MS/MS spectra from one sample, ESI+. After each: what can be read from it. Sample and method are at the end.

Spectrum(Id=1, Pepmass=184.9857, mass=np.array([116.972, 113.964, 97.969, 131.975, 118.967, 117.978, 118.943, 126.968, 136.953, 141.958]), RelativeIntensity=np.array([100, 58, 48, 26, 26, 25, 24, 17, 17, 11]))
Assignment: Likely inorganic or metal-containing ion. A better scan would help confirm this. Confidence 0.78. It comes off at 796 s.

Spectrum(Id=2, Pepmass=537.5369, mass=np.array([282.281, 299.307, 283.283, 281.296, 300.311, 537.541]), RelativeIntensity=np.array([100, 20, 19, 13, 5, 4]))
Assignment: [M+H]+ of C34H68N2O2; a weak lead is N-[2-(hexadecanoylamino)ethyl]hexadecanamide, CCCCCCCCCCCCCCCC(=O)NCCNC(=O)CCCCCCCCCCCCCCC or something close to it. Likely class: Fatty Acyls. Confidence 0.68. It comes off at 719 s.
Peaks: 537.541: precursor; 299.307: C18H39N2O+; 282.281: C18H36NO+; 281.296: C18H37N2+
Chance of each structure for C34H68N2O2 [M+H]+: N-[2-(hexadecanoylamino)ethyl]hexadecanamide, CCCCCCCCCCCCCCCC(=O)NCCNC(=O)CCCCCCCCCCCCCCC, p=0.68; other, p=0.32

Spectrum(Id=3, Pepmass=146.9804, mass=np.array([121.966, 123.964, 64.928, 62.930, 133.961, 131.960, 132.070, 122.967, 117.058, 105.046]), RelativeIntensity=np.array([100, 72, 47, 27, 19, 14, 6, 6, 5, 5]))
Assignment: Likely inorganic or metal-containing ion. Confidence 0.80. It comes off at 789 s.

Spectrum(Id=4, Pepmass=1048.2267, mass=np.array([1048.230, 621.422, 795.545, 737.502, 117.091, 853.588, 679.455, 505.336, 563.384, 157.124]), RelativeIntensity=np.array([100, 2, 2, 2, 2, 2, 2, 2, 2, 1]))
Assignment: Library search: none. No formula scored well. By mass alone: 157.124 C9H17O2+. It comes off at 738 s.

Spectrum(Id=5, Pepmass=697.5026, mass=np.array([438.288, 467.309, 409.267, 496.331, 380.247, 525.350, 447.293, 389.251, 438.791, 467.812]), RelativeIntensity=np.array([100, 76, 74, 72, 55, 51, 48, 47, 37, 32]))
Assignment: Likely inorganic or metal-containing ion. A better scan would help confirm this. Confidence 0.73. It comes off at 738 s.

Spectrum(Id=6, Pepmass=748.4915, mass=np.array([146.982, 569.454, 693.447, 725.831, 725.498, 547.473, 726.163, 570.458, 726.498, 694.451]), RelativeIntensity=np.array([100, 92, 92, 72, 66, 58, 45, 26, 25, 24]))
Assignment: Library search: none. Ranked ion formulas (unconfirmed): C40H72NNaO8P+, score 0.19. It comes off at 761 s.

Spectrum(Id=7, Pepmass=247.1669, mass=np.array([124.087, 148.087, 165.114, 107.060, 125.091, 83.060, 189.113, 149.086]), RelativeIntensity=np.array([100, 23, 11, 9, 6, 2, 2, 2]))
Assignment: Best ion formula, uncertain: C12H19N6+. Confidence 0.74. It comes off at 790 s.
Peaks: 165.114: C8H13N4+ loss of C4H6N2; 148.087: C8H10N3+ loss of C4H9N3; 124.087: C6H10N3+ loss of C6H9N3; 107.060: C6H7N2+ loss of C6H12N4

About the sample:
Source given for the study: food metagenome
Mass spectrometer: maXis
Material: food and beverage
Extract: ethanol
Method: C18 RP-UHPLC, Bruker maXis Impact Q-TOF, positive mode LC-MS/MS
Title: Global Foodomics dataset 3500
Keywords: food
